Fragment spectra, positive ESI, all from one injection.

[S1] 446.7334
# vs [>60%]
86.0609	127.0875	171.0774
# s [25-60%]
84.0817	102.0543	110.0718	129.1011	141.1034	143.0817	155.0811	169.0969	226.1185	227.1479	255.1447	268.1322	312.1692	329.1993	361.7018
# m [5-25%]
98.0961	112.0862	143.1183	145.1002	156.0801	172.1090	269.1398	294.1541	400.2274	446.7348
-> Small ions: 156.0801 C11H10N+, 143.1183 C7H15N2O+, 127.0875 C6H11N2O+, 112.0862 C5H10N3+, 102.0543 C4H8NO2+, 98.0961 C6H12N+, 86.0609 C4H8NO+, 84.0817 C5H10N+. Possible markers: 84.0817 (lysine or pipecolate immonium). RT 134 s.

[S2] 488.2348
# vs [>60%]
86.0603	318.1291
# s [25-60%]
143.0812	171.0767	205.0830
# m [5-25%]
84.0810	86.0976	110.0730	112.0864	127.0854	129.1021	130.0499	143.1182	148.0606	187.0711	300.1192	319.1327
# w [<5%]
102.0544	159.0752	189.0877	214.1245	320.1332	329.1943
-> Tentatively CC(C)CC(NC(=O)CN)C(=O)N1CC(O)CC1C(=O)NCC(=O)NC(CCC(=O)O)C(=O)O or a related isomer (C20H33N5O9, [M+H]+). (p = 0.51). RT 134 s.
Fragment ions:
- 84.0810 C5H10N+
- 86.0603 C4H8NO+
- 102.0544 C4H8NO2+
- 112.0864 C5H10N3+
- 129.1021 C6H13N2O+
- 130.0499 C5H8NO3+
- 143.0812 C6H11N2O2+
- 143.1182 C7H15N2O+
- 148.0606 C5H10NO4+
- 171.0767 C7H11N2O3+
- 187.0711 C7H11N2O4+
- 189.0877 C7H13N2O4+
- 205.0830 C7H13N2O5+
- 300.1192 C12H18N3O6+
- 318.1291 C12H20N3O7+
Chance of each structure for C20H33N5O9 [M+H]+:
- CC(C)CC(NC(=O)CN)C(=O)N1CC(O)CC1C(=O)NCC(=O)NC(CCC(=O)O)C(=O)O: 0.41
- CCC(C)C(NC(=O)CN)C(=O)N1CC(O)CC1C(=O)NCC(=O)NC(CCC(=O)O)C(=O)O (in silico): 0.04
- none of these: 0.55

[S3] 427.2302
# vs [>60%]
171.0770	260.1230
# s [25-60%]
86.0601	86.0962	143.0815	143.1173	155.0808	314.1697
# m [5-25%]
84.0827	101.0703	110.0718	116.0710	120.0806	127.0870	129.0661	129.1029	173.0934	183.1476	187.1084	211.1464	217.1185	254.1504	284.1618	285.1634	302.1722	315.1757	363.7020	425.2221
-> Small ions: 143.0815 C6H11N2O2+, 129.1029 C6H13N2O+, 127.0870 C6H11N2O+, 120.0806 C8H10N+, 116.0710 C5H10NO2+, 101.0703 C4H9N2O+, 86.0962 C5H12N+, 86.0601 C4H8NO+. Possible markers: 86.0962 (leucine or isoleucine immonium). RT 138 s.

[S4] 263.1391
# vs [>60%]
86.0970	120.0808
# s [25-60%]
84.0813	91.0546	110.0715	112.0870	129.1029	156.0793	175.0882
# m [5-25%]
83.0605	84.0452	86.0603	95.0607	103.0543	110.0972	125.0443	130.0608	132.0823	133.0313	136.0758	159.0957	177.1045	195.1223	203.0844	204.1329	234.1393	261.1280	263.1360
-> Best ion formula, uncertain: C14H19N2O3+. (p = 0.65). RT 139 s.
Fragment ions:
- 83.0605 C4H7N2+
- 84.0452 C4H6NO+
- 84.0813 C5H10N+
- 86.0603 C4H8NO+
- 86.0970 C5H12N+
- 91.0546 C7H7+
- 95.0607 C5H7N2+
- 103.0543 C8H7+
- 110.0972 C7H12N+
- 120.0808 C8H10N+
- 129.1029 C6H13N2O+
- 136.0758 C8H10NO+
- 263.1360 C14H19N2O3+ precursor

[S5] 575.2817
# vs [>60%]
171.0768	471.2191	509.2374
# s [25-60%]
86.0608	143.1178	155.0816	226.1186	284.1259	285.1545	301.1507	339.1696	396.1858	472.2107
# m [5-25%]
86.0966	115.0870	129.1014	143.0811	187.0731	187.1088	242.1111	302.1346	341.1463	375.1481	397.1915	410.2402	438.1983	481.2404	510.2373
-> Small ions: 155.0816 C7H11N2O2+, 143.0811 C6H11N2O2+, 115.0870 C5H11N2O+, 86.0966 C5H12N+, 86.0608 C4H8NO+. Possible markers: 86.0966 (leucine or isoleucine immonium). RT 139 s.

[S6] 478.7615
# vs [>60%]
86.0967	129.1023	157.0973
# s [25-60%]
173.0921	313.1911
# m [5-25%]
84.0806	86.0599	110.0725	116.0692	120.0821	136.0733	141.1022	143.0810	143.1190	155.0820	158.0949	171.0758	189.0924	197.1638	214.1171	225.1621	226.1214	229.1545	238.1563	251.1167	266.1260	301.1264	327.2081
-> Small ions: 171.0758 C7H11N2O3+, 157.0973 C7H13N2O2+, 143.0810 C6H11N2O2+, 86.0967 C5H12N+, 86.0599 C4H8NO+, 84.0806 C5H10N+. Possible markers: 86.0967 (leucine or isoleucine immonium). RT 142 s.

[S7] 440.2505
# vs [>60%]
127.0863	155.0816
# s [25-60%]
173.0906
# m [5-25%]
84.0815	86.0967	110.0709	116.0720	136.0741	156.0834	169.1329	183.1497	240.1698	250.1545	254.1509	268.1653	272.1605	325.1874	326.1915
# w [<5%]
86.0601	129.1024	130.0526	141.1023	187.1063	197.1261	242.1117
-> Tentatively CC(C)CC(NC(=O)C1CCCN1C(=O)CN)C(=O)NCC(=O)N1CCCC1C(=O)O or a related isomer (C20H33N5O6, [M+H]+). Class: Polypeptides. (p = 0.51). RT 142 s.
Fragment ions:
- 84.0815 C5H10N+
- 86.0601 C4H8NO+
- 86.0967 C5H12N+
- 110.0709 C5H8N3+
- 127.0863 C6H11N2O+
- 129.1024 C6H13N2O+
- 141.1023 C7H13N2O+
- 155.0816 C7H11N2O2+
- 169.1329 C9H17N2O+
- 183.1497 C10H19N2O+
- 240.1698 C12H22N3O2+
- 250.1545 C13H20N3O2+
- 254.1509 C12H20N3O3+
- 268.1653 C13H22N3O3+
- 272.1605 C12H22N3O4+
- 325.1874 C15H25N4O4+
Chance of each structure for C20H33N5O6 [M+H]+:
- CC(C)CC(NC(=O)C1CCCN1C(=O)CN)C(=O)NCC(=O)N1CCCC1C(=O)O: 0.39
- CCC(C)C(NC(=O)C1CCCN1C(=O)CN)C(=O)NCC(=O)N1CCCC1C(=O)O: 0.15
- none of these: 0.46

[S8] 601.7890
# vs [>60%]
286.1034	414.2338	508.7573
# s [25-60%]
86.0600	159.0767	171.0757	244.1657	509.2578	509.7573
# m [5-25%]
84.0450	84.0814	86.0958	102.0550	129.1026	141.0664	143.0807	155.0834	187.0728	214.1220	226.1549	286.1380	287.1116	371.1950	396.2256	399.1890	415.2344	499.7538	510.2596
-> Small ions: 171.0757 C7H11N2O3+, 143.0807 C6H11N2O2+, 129.1026 C6H13N2O+, 102.0550 C4H8NO2+, 86.0958 C5H12N+, 86.0600 C4H8NO+, 84.0814 C5H10N+, 84.0450 C4H6NO+. Possible markers: 86.0958 (leucine or isoleucine immonium). RT 143 s.

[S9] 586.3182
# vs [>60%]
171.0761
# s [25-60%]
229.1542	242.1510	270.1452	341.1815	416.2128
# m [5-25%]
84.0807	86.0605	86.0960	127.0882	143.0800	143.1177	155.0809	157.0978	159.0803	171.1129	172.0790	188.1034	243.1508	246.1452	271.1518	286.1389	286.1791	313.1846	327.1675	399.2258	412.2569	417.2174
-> Likely formula C25H43N7O9 ([M+H]+, ion C25H44N7O9+). (p = 0.81). RT 144 s.
Fragment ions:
- 84.0807 C5H10N+
- 86.0605 C4H8NO+
- 86.0960 C5H12N+
- 143.1177 C7H15N2O+
- 155.0809 C7H11N2O2+
- 157.0978 C7H13N2O2+
- 159.0803 C11H11O+
- 171.0761 C7H11N2O3+
- 171.1129 C8H15N2O2+
- 188.1034 C7H14N3O3+
- 229.1542 C11H21N2O3+
- 271.1518 C10H19N6O3+
- 286.1389 C12H20N3O5+
- 416.2128 C17H30N5O7+

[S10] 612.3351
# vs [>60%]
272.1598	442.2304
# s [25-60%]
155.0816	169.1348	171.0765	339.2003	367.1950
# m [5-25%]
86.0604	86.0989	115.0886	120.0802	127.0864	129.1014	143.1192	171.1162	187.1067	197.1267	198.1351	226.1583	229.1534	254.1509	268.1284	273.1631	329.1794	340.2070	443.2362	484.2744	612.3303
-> Best ion formula, uncertain: C27H46N7O9+. (p = 0.60). RT 144 s.
Fragment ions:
- 86.0604 C4H8NO+
- 120.0802 C8H10N+
- 127.0864 C6H11N2O+
- 129.1014 C6H13N2O+
- 155.0816 C7H11N2O2+
- 171.0765 C7H11N2O3+
- 171.1162 C13H15+
- 197.1267 C8H15N5O+•
- 198.1351 C8H16N5O+
- 226.1583 C16H20N+
- 254.1509 C12H20N3O3+
- 268.1284 C12H18N3O4+
- 272.1598 C12H22N3O4+
- 442.2304 C19H32N5O7+
- 612.3303 C27H46N7O9+ precursor

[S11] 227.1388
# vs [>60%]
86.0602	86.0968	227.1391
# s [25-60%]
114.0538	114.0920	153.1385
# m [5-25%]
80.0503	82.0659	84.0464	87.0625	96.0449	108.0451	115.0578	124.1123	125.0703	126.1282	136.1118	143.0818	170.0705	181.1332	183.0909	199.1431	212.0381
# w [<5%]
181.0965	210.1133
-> Likely cyclo(L-Leu-L-4-Hyp), CC(C)CC1NC(=O)C2CC(O)CN2C1=O or a close isomer (C11H18N2O3, [M+H]+). Class: Carboxylic acids and derivatives. (p = 0.83). RT 147 s.
Fragment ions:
- 80.0503 C5H6N+
- 82.0659 C5H8N+
- 86.0602 C4H8NO+
- 86.0968 C5H12N+
- 96.0449 C5H6NO+
- 108.0451 C6H6NO+
- 114.0920 C6H12NO+
- 124.1123 C8H14N+
- 125.0703 C6H9N2O+
- 126.1282 C8H16N+
- 136.1118 C9H14N+ (C2H5NO3 lost)
- 143.0818 C6H11N2O2+ (C5H8O lost)
- 153.1385 C9H17N2+ (C2H2O3 lost)
- 181.0965 C9H13N2O2+ (C2H6O lost)
- 181.1332 C10H17N2O+ (CH2O2 lost)
- 199.1431 C10H19N2O2+ (CO lost)
- 210.1133 C11H16NO3+ (NH3 lost)
- 227.1391 C11H19N2O3+ precursor
Chance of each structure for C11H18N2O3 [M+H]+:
- cyclo(L-Leu-L-4-Hyp), CC(C)CC1NC(=O)C2CC(O)CN2C1=O: 0.26
- CC(C)CC1NC(=O)C2C(O)CCN2C1=O: 0.13
- CCC(C)C1NC(=O)C2CC(O)CN2C1=O: 0.05
- none of these: 0.56

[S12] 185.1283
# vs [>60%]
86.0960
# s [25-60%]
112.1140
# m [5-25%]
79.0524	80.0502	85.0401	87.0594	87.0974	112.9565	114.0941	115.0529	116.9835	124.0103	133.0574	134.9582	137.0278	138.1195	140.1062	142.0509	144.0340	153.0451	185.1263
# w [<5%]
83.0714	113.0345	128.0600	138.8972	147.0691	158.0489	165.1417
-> Best ion formula, uncertain: C9H17N2O2+. Class: Carboxylic acids and derivatives. (p = 0.85). RT 147 s.
Fragment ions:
- 80.0502 C5H6N+
- 85.0401 C3H5N2O+
- 86.0960 C5H12N+ (C4H5NO2 lost)
- 113.0345 C4H5N2O2+ (C5H12 lost)
- 140.1062 C8H14NO+ (CH3NO lost)
- 185.1263 C9H17N2O2+ precursor
Chance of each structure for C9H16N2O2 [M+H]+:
- 3-methyl-6-(2-methylpropyl)piperazine-2,5-dione, CC(C)CC1NC(=O)C(C)NC1=O: 0.14
- 3-[(2S)-Butan-2-yl]-6-methylpiperazine-2,5-dione, CCC(C)C1NC(=O)C(C)NC1=O: 0.08
- none of these: 0.78

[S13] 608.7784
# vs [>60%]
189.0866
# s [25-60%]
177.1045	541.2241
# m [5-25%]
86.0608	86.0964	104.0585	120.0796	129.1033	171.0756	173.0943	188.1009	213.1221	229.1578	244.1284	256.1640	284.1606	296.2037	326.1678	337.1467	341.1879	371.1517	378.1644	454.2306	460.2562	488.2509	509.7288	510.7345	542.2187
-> Small ions: 171.0756 C7H11N2O3+, 86.0964 C5H12N+, 86.0608 C4H8NO+. Possible markers: 86.0964 (leucine or isoleucine immonium). RT 151 s.

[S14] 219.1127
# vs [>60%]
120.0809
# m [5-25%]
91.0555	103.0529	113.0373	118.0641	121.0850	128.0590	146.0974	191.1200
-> Likely formula C12H14N2O2 ([M+H]+, ion C12H15N2O2+). Class: Carboxylic acids and derivatives. A better scan would help confirm this. (p = 0.92). RT 152 s.
Fragment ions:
- 120.0809 C8H10N+ (C4H5NO2 lost)
Chance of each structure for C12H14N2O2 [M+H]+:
- Cyclo(L-Phe-Ala), CC1NC(=O)C(Cc2ccccc2)NC1=O: 0.47
- none of these: 0.53

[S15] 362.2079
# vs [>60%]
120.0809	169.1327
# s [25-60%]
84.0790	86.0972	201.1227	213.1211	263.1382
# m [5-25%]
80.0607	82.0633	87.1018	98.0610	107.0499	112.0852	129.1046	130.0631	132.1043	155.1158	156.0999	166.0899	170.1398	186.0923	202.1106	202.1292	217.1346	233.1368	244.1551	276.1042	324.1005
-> Best ion formula, uncertain: C19H28N3O4+. (p = 0.84). RT 153 s.
Fragment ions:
- 86.0972 C5H12N+
- 107.0499 C7H7O+
- 120.0809 C8H10N+
- 169.1327 C9H17N2O+
- 186.0923 C12H12NO+
- 201.1227 C9H17N2O3+
- 202.1106 C12H14N2O+•
- 217.1346 C13H17N2O+
- 244.1551 C12H22NO4+
- 263.1382 C14H19N2O3+ (C5H9NO lost)
Chance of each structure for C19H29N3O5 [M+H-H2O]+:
- Leu-Thr-Phe, CC(C)CC(N)C(=O)NC(C(=O)NC(Cc1ccccc1)C(=O)O)C(C)O: 0.22
- none of these: 0.78

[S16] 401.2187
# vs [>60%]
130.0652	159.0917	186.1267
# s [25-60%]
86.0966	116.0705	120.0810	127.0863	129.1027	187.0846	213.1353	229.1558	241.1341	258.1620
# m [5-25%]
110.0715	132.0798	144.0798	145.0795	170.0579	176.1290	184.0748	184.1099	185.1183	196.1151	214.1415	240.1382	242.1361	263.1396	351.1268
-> Likely CC(C)C(NC(=O)C(N)Cc1c[nH]c2ccccc12)C(=O)N1CCCC1C(=O)O or a close isomer (C21H28N4O4, [M+H]+). Class: Carboxylic acids and derivatives. (p = 0.71). RT 153 s.
Fragment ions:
- 86.0966 C5H12N+
- 110.0715 C5H8N3+
- 116.0705 C5H10NO2+
- 120.0810 C8H10N+
- 127.0863 C6H11N2O+
- 129.1027 C6H13N2O+
- 130.0652 C9H8N+
- 132.0798 C9H10N+
- 144.0798 C10H10N+
- 159.0917 C10H11N2+
- 176.1290 C8H18NO3+
- 184.0748 C12H10NO+
- 185.1183 C10H17O3+
- 186.1267 C13H16N+
- 213.1353 C9H17N4O2+
- 229.1558 C11H21N2O3+
- 240.1382 C16H18NO+
- 241.1341 C15H17N2O+
- 258.1620 C17H22O2+•
- 263.1396 C14H19N2O3+
Chance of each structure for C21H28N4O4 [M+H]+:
- CC(C)C(NC(=O)C(N)Cc1c[nH]c2ccccc12)C(=O)N1CCCC1C(=O)O: 0.71
- none of these: 0.29

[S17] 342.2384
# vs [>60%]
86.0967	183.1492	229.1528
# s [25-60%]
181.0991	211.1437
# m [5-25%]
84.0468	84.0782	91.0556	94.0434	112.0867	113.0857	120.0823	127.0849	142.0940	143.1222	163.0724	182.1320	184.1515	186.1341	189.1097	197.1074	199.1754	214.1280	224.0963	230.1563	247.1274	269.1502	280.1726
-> Likely formula C17H31N3O4 ([M+H]+, ion C17H32N3O4+). (p = 0.81). RT 154 s.
Fragment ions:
- 86.0967 C5H12N+
- 112.0867 C5H10N3+
- 183.1492 C10H19N2O+
- 211.1437 C11H19N2O2+
- 269.1502 C13H21N2O4+ (C4H11N lost)
Chance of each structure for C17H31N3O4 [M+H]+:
- diprotin A, CCC(C)C(N)C(=O)N1CCCC1C(=O)NC(C(=O)O)C(C)CC: 0.24
- Leu-Pro-Ile, CCC(C)C(NC(=O)C1CCCN1C(=O)C(N)CC(C)C)C(=O)O: 0.05
- none of these: 0.71

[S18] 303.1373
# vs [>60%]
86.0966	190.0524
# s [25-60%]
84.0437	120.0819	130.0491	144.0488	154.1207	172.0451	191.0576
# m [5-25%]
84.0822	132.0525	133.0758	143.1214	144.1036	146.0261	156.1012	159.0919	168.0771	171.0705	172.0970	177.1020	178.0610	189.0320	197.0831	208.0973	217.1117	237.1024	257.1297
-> Likely formula C13H22N2O4S ([M+H]+, ion C13H23N2O4S+). Class: Carboxylic acids and derivatives. (p = 0.76). RT 154 s.
Fragment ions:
- 84.0437 C4H6NO+
- 86.0966 C5H12N+
- 130.0491 C5H8NO3+
- 133.0758 C8H9N2+
- 146.0261 C5H8NO2S+
- 156.1012 C8H14NO2+
- 159.0919 C10H11N2+
- 168.0771 C9H12O3+•
- 172.0970 C8H14NO3+
- 177.1020 C10H13N2O+
- 189.0320 C6H9N2O3S+
- 190.0524 C7H12NO3S+
- 197.0831 C7H17O4S+
- 208.0973 C11H14NO3+ (C2H9NOS lost)

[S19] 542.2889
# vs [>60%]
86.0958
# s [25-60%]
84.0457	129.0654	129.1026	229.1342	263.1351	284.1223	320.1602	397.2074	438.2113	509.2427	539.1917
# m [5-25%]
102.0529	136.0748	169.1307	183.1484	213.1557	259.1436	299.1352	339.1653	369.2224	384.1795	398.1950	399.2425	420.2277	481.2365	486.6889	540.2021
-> Small ions: 129.1026 C6H13N2O+, 129.0654 C5H9N2O2+, 86.0958 C5H12N+. Possible markers: 86.0958 (leucine or isoleucine immonium). RT 156 s.

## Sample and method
Mass spectrometer: maXis
Strain: Prevotella histicola F0411
Medium: fecal culture medium with bile salts
Time: 72 h anaerobic incubation
Run type: medium control
Method: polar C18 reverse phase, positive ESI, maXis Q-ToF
Extract: methanol
Project: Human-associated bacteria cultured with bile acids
